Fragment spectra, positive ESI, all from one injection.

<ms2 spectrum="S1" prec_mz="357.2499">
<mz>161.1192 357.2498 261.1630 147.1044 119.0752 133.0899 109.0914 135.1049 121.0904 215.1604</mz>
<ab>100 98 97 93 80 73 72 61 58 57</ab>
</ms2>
Formula: undetermined. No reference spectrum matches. Elutes at 474 s.

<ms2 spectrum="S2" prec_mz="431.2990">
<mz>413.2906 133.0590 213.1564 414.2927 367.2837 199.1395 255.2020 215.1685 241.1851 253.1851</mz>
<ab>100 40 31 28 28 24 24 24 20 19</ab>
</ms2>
Mass differences fit CH2O2 + H2O to 367.2837. Formula: undetermined. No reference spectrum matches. Elutes at 452 s.

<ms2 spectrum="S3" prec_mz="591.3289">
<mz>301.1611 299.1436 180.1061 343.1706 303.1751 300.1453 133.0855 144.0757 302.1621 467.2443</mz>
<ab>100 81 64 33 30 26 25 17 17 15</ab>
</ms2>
Fragments with one fitting formula: 144.0757 C5H10N3O2+. Formula: undetermined. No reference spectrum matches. Elutes at 574 s.

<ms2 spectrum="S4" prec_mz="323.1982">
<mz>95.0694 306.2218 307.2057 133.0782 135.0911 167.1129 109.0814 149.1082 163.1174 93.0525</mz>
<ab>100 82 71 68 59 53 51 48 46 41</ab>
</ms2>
Fragments with one fitting formula: 135.0911 C8H11N2+. Formula: undetermined. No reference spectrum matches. Elutes at 618 s.

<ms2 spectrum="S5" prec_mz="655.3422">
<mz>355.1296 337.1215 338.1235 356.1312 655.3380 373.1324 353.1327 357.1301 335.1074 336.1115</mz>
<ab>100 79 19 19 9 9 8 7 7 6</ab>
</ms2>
Formula candidates: C32H51N2O12+, score 0.29. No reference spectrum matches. Elutes at 618 s.

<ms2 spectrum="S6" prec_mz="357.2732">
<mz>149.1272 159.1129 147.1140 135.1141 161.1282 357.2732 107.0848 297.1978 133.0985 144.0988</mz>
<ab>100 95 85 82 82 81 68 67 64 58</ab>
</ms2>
Fragments with one fitting formula: 149.1272 C6H17N2O2+, 107.0848 C8H11+. Formula: undetermined. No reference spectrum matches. Elutes at 455 s.

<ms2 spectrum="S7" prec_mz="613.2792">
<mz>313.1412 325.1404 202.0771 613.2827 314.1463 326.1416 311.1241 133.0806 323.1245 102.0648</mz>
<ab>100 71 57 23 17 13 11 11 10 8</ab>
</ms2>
Fragments with one fitting formula: 102.0648 C3H8N3O+. Formula: undetermined. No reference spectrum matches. Elutes at 582 s.

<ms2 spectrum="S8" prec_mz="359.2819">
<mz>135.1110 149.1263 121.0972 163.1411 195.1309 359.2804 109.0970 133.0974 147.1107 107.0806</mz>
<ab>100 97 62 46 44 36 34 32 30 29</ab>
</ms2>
Fragments with one fitting formula: 107.0806 C3H11N2O2+. Formula: undetermined. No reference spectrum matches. Elutes at 581 s.

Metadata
Organism: Homo sapiens
Instrument: maXis
Preparation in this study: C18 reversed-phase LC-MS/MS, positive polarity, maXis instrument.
Method: C18 LC-MS/MS, positive mode, maXis
Clinical group: inflammatory bowel disease
Material: stool
Study: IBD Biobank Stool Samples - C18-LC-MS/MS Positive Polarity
